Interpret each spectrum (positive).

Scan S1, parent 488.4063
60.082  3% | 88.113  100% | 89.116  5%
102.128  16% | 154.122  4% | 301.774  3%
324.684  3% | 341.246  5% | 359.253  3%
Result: Small ions: 102.128 C6H16N+, 88.113 C5H14N+. Formula candidates: C26H54N3O5+, score 0.25. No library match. RT 12.3 min. Energy setting: 40.

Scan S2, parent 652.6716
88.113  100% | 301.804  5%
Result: Small ions: 88.113 C5H14N+. Formula candidates: C41H86N3O2+, score 0.57. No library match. RT 12.2 min. Energy setting: 40.

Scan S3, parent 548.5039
57.071  11% [C4H9+] | 71.087  4% [C5H11+] | 107.050  100% [C7H7O+]
121.065  4% [C8H9O+] | 149.060  45% [C9H9O2+] | 163.112  14% [C11H15O+]
167.071  15% [C9H11O3+] | 219.175  3% | 419.352  15%
Result: [M+NH4]+ of C35H62O3; probably Irganox 1076, CCCCCCCCCCCCCCCCCCOC(=O)CCc1cc(C(C)(C)C)c(O)c(C(C)(C)C)c1 or a near isomer. Likely class: Fatty Acyls. Estimated probability 0.82. RT 12.3 min. Energy setting: 40.
Chance of each structure for C35H62O3 [M+NH4]+: Irganox 1076, CCCCCCCCCCCCCCCCCCOC(=O)CCc1cc(C(C)(C)C)c(O)c(C(C)(C)C)c1 82%; not listed 18%

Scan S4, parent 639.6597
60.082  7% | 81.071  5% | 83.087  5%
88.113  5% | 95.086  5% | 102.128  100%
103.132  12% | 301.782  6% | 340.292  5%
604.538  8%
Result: Small ions: 102.128 C6H16N+, 95.086 C7H11+. No formula scored well. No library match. RT 12.3 min. Energy setting: 40.

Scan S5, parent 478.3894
88.113  100% [C5H14N+] | 102.129  12% [C6H16N+] | 105.100  3%
301.800  6% | 302.718  3% | 366.675  3%
Result: Ion formula probably C29H52NO4+. Estimated probability 0.84. RT 12.4 min. Energy setting: 40.

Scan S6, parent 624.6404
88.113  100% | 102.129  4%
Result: Small ions: 88.113 C5H14N+. Formula candidates: C39H82N3O2+, score 0.30. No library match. RT 12.2 min. Energy setting: 40.

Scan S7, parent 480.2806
69.034  10% [C4H5O+] | 88.113  4% | 113.060  100% [C6H9O2+]
301.782  5%
Result: Tentatively C=C(C)C(=O)OCCOCCOCCOCCOCCOCCOCCOC(=O)C(=C)C (C22H38O10, [M+NH4]+). Likely class: Carboxylic acids and derivatives. Estimated probability 0.55. RT 12.4 min. Energy setting: 40.
Chance of each structure for C22H38O10 [M+NH4]+: C=C(C)C(=O)OCCOCCOCCOCCOCCOCCOCCOC(=O)C(=C)C 55%; not listed 45%

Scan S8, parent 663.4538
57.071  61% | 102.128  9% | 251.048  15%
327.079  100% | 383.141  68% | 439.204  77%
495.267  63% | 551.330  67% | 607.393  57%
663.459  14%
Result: Small ions: 102.128 C6H16N+. No formula scored well. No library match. RT 12.2 min. Energy setting: 40.

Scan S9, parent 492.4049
57.071  7% [C4H9+] | 60.082  6% | 74.098  16%
85.102  8% [C6H13+] | 88.113  22% | 102.128  100%
107.050  11% [C7H7O+] | 113.061  11% [C6H9O2+] | 194.184  6%
331.229  6%
Result: Ion formula probably C30H54NO4+. Estimated probability 0.74. RT 12.2 min. Energy setting: 40.

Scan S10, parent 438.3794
59.061  20% | 88.113  55% | 89.060  95%
102.129  33% | 113.061  49% [C6H9O2+] | 114.064  15%
133.087  57% | 177.113  20% | 239.149  100% [C10H23O6+ (loss of C13H29N)]
301.774  15%
Result: Ion formula probably C23H52NO6+. Estimated probability 0.66. RT 12.4 min. Energy setting: 40.

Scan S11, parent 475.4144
57.071  12% [C4H9+] | 71.086  4% | 88.113  3%
102.129  3% | 107.050  100% [C7H7O+] | 121.065  4% [C8H9O+]
149.060  41% [C9H9O2+] | 163.112  14% [C11H15O+] | 167.071  5% [C9H11O3+]
251.047  3%
Result: [M+H]+ of C31H54O3; a weak lead is octadecyl 3-(3-tert-butyl-4-hydroxyphenyl)propanoate, CCCCCCCCCCCCCCCCCCOC(=O)CCc1ccc(O)c(C(C)(C)C)c1 or something close to it. Likely class: Fatty Acyls. Estimated probability 0.52. RT 12.2 min. Energy setting: 40.
Chance of each structure for C31H54O3 [M+H]+: octadecyl 3-(3-tert-butyl-4-hydroxyphenyl)propanoate, CCCCCCCCCCCCCCCCCCOC(=O)CCc1ccc(O)c(C(C)(C)C)c1 41%; tetradecyl 3-(3,5-ditert-butyl-4-hydroxyphenyl)propanoate, CCCCCCCCCCCCCCOC(=O)CCc1cc(C(C)(C)C)c(O)c(C(C)(C)C)c1 4%; not listed 55%

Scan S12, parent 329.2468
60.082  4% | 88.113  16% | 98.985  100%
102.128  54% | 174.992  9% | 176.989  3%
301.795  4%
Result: Small ions: 102.128 C6H16N+, 88.113 C5H14N+. No formula scored well. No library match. The spectrum may be mixed. RT 12.3 min. Energy setting: 40.

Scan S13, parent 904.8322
67.055  20% [C5H7+] | 69.071  28% [C5H9+] | 81.071  30% [C6H9+]
83.086  17% [C6H11+] | 93.071  13% [C7H9+] | 95.086  27% [C7H11+]
102.129  16% | 109.102  13% [C8H13+] | 603.537  52% [C39H71O4+]
605.552  100%
Result: The ion is C57H110NO6+. Likely class: Glycerolipids. Estimated probability 1.00. RT 12.2 min. Energy setting: 40.

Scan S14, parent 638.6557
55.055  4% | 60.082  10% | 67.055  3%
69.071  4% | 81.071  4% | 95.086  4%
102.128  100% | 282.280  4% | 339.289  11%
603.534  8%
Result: Small ions: 102.128 C6H16N+, 60.082 C3H10N+. Formula candidates: C40H84N3O2+, score 0.46. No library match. RT 12.3 min. Energy setting: 40.

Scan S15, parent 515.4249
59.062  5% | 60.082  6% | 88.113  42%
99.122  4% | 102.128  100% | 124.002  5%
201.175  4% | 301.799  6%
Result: Small ions: 102.128 C6H16N+, 88.113 C5H14N+, 60.082 C3H10N+. No formula scored well. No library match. RT 12.4 min. Energy setting: 40.

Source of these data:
MS platform: Thermo Q Exactive HF hybrid Orbitrap
This injection: run type: blank
Study: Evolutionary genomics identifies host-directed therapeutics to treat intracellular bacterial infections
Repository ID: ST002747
